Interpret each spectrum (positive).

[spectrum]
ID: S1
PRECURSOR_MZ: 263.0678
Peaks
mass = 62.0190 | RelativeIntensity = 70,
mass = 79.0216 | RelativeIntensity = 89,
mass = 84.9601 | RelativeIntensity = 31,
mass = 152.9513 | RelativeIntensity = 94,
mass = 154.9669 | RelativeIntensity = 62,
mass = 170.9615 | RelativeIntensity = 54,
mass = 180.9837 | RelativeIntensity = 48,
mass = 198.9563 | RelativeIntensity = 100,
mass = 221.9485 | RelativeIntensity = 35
Tentative composition C15H12NaO3+. Another ion of the same compound would help confirm this. Much of the strong signal is not assigned to this ion.

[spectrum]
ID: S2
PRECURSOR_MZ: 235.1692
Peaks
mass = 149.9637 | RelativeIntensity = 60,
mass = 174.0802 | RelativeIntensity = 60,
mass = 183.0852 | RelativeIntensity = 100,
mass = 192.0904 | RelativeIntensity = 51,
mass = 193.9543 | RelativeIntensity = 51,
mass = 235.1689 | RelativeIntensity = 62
Ion formula C15H23O2+; adduct and structure open. This scan alone may not settle the call. Much of the strong signal is not assigned to this ion.

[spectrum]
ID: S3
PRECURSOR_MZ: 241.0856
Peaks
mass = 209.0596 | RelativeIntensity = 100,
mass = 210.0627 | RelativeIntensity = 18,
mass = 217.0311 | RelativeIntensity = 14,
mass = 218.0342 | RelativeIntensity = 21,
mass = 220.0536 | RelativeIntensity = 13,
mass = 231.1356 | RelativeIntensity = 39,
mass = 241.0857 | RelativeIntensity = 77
Tentatively Methyl 2-benzoylbenzoate, COC(=O)c1ccccc1C(=O)c1ccccc1 (C15H12O3, [M+H]+).

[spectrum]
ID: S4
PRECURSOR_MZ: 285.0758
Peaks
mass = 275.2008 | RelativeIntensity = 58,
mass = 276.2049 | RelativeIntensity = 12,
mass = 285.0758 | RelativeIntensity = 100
Ion formula C16H13O5+; adduct and structure open. This scan alone may not settle the call.

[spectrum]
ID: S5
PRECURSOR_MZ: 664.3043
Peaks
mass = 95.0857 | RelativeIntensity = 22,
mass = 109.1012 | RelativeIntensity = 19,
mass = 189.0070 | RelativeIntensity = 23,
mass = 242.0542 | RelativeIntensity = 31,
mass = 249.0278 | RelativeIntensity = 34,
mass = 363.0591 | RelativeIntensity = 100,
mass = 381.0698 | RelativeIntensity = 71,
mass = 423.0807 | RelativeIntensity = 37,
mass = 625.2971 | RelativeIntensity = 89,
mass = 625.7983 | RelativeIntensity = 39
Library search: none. No formula scored well. Low-mass fragments fit 109.1012 C8H13+, 95.0857 C7H11+.

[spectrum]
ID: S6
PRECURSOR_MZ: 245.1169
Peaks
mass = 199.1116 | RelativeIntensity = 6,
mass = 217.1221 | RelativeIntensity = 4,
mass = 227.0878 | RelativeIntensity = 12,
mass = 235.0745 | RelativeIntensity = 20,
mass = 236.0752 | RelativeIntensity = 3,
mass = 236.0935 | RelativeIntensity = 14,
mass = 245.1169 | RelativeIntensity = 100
Tentative composition C15H17O3+.

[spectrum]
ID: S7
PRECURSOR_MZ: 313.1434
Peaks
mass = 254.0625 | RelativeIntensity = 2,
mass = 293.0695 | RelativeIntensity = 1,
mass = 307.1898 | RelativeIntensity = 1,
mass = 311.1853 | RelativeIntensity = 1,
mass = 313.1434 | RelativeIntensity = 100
Tentative composition C19H21O4+.

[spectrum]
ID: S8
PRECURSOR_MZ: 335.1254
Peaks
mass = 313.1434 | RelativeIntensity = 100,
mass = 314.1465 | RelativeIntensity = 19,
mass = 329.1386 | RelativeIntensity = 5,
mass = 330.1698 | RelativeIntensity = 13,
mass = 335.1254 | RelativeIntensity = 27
Ion formula C19H20NaO4+; adduct and structure open. Another ion of the same compound would help confirm this. Much of the strong signal is not assigned to this ion.
